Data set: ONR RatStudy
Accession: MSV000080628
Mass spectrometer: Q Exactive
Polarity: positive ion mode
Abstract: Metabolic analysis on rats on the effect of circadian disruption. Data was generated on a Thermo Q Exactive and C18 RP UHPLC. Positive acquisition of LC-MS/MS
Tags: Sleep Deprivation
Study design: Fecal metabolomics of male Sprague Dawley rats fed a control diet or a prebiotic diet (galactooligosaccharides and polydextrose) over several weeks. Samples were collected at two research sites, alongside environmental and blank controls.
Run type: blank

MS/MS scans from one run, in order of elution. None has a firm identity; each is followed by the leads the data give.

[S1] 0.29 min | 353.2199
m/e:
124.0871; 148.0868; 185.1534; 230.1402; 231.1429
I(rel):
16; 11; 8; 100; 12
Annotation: Low-mass fragments fit 148.0868 C8H10N3+, 124.0871 C6H10N3+. Formula: undetermined. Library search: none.

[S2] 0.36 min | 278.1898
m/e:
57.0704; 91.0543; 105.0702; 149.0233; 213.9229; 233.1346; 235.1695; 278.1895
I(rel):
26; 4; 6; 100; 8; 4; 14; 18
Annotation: The ion is C20H24N+. Much of the strong signal is not assigned to this ion.

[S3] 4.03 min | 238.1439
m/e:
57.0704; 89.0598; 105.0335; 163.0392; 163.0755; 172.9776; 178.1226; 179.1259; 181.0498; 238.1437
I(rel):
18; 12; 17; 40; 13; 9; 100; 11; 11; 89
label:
C4H9+; -; C7H5O+; -; C10H11O2+ loss of C3H9NO; -; C11H16NO+ loss of C2H4O2; -; -; precursor
Annotation: Ion formula probably C13H20NO3+. A better scan would help confirm this. (p = 0.81)

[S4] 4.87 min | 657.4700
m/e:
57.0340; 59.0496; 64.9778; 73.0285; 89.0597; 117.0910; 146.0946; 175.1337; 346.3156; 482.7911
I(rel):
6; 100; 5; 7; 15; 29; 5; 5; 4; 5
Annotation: Low-mass fragments fit 117.0910 C6H13O2+, 89.0597 C4H9O2+, 73.0285 C3H5O2+, 59.0496 C3H7O+, 57.0340 C3H5O+. Often a marker: 89.0597 (polyethylene glycol unit); isomers are possible. Formula: undetermined. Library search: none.

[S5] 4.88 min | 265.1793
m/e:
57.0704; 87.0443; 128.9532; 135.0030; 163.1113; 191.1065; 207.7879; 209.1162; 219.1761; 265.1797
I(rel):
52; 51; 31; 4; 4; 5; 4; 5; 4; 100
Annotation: Low-mass fragments fit 87.0443 C4H7O2+, 57.0704 C4H9+. Formula: undetermined. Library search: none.

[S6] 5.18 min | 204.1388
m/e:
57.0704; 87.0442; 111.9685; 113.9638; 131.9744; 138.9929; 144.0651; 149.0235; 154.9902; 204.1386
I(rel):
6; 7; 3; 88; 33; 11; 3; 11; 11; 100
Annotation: Low-mass fragments fit 57.0704 C4H9+. Formula: undetermined. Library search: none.

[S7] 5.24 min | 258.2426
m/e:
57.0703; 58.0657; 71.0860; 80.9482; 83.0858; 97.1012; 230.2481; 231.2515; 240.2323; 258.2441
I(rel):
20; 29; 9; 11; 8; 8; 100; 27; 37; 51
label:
C4H9+; C3H8N+; C5H11+; -; C6H11+; C7H13+; C14H32NO+ loss of CO; -; C15H30NO+ loss of H2O; precursor
Annotation: C15H32NO2+; most likely C15H31NO2 as [M+H]+. No structure assigned. (p = 0.86).
Structure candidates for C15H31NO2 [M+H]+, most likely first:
  CCCCCCCCCCCCN(C=O)CCO (in silico) 20%
  not listed 80%

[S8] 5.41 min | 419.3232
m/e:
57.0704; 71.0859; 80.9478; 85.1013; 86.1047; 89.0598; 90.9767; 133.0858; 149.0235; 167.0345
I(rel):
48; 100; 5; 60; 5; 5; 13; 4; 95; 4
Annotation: Low-mass fragments fit 85.1013 C6H13+, 71.0859 C5H11+, 57.0704 C4H9+. Formula: undetermined. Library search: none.

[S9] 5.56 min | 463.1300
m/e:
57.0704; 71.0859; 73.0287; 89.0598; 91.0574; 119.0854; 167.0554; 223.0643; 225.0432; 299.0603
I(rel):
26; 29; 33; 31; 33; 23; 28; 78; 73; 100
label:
C4H9+; C5H11+; C3H5O2+; -; C4H11S+; C9H11+; -; -; -; C16H13NO3S+•
Annotation: Ion formula probably C23H22F3N2O3S+. (p = 0.82)

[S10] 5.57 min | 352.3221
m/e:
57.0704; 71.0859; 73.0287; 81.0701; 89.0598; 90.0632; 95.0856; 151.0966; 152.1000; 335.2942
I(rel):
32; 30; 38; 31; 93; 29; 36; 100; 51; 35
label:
C4H9+; C5H11+; C3H5O2+; C6H9+; -; -; C7H11+; -; -; C22H39O2+ loss of NH3
Annotation: The ion is C22H42NO2+. (p = 0.99)

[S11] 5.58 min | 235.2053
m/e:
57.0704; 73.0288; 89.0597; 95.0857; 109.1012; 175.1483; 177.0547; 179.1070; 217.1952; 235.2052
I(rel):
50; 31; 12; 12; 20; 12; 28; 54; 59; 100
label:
C4H9+; -; -; C7H11+; C8H13+; C13H19+ loss of C3H8O; -; -; C16H25+ loss of H2O; precursor
Annotation: Ion formula probably C16H27O+. (p = 0.87)

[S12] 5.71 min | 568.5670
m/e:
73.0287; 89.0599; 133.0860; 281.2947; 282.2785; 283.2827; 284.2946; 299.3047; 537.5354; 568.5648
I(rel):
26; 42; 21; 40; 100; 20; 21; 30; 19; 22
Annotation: Low-mass fragments fit 133.0860 C6H13O3+, 89.0599 C4H9O2+, 73.0287 C3H5O2+. Often a marker: 133.0860 (polyethylene glycol unit), 89.0599 (polyethylene glycol unit); isomers are possible. Formula: undetermined. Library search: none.

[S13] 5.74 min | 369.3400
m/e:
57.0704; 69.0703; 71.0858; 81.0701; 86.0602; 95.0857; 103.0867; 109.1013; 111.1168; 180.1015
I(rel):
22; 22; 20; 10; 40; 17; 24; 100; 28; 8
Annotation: Low-mass fragments fit 111.1168 C8H15+, 109.1013 C8H13+, 103.0867 C4H11N2O+, 95.0857 C7H11+, 86.0602 C4H8NO+, 81.0701 C6H9+, 71.0858 C5H11+, 69.0703 C5H9+, 57.0704 C4H9+. Formula: undetermined. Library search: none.

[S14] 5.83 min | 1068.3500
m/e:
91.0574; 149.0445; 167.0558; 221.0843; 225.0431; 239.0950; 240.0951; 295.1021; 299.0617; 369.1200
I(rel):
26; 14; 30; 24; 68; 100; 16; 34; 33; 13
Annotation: Reads as siloxane background ion. (p = 0.95)

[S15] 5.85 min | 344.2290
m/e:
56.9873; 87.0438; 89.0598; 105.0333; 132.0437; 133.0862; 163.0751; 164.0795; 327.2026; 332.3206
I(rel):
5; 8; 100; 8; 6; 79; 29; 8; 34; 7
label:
-; C4H7O2+; C4H9O2+; C7H5O+; -; C6H13O3+; C10H11O2+; -; C14H31O8+ loss of NH3; -
Annotation: [M+NH4]+ of C14H30O8; best candidate, uncertain: heptaethylene glycol, OCCOCCOCCOCCOCCOCCOCCO. Likely class: Organooxygen compounds. (p = 0.57).
Structure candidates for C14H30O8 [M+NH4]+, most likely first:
  heptaethylene glycol, OCCOCCOCCOCCOCCOCCOCCO 57%
  not listed 43%

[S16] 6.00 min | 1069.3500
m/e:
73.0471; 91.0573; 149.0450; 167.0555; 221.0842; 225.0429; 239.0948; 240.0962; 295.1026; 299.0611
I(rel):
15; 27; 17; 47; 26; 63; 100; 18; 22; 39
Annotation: Reads as siloxane background ion. (p = 0.95)

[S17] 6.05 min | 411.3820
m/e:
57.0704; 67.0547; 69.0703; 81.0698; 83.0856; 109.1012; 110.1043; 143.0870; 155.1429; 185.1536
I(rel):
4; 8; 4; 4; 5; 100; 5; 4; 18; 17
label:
-; C5H7+; C5H9+; C6H9+; C6H11+; C8H13+; -; -; C10H19O+; C11H21O2+
Annotation: C26H51O3+; most likely C26H50O3 as [M+H]+. No structure assigned. Likely class: Fatty Acyls. (p = 0.90)

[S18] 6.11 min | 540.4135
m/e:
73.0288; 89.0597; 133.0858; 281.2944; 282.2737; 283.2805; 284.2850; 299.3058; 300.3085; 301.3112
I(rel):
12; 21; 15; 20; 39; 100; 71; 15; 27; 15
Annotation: Low-mass fragments fit 133.0858 C6H13O3+, 89.0597 C4H9O2+, 73.0288 C3H5O2+. Often a marker: 89.0597 (polyethylene glycol unit); isomers are possible. Formula: undetermined. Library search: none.

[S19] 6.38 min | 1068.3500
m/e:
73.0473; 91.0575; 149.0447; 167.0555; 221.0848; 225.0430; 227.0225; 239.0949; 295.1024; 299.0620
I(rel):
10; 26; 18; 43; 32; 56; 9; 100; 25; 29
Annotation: Reads as siloxane background ion. (p = 0.95)

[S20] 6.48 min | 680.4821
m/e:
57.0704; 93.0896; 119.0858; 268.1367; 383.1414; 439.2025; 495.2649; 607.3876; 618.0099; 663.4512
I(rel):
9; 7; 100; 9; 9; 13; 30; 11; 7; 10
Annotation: Low-mass fragments fit 119.0858 C9H11+, 57.0704 C4H9+. Tentative formulas, best first: C42H67NO4P+, score 0.21. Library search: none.

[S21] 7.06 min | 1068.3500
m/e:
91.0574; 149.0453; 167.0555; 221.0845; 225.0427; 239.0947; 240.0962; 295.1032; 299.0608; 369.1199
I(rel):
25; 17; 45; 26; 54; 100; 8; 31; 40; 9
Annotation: Reads as siloxane background ion. (p = 0.95)

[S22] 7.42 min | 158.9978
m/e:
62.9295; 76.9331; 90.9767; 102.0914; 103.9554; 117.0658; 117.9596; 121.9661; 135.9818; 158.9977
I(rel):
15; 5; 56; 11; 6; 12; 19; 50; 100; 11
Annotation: Reads as inorganic or metal-containing ion. (p = 0.80)

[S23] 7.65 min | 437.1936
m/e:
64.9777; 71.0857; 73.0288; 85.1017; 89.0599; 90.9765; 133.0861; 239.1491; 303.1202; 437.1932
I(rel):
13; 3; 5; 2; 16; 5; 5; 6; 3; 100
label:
-; C5H11+; C3H5O2+; C6H13+; -; -; -; C10H23O6+; C15H20NaO5+; precursor
Annotation: Ion formula probably C24H30NaO6+. (p = 0.60)
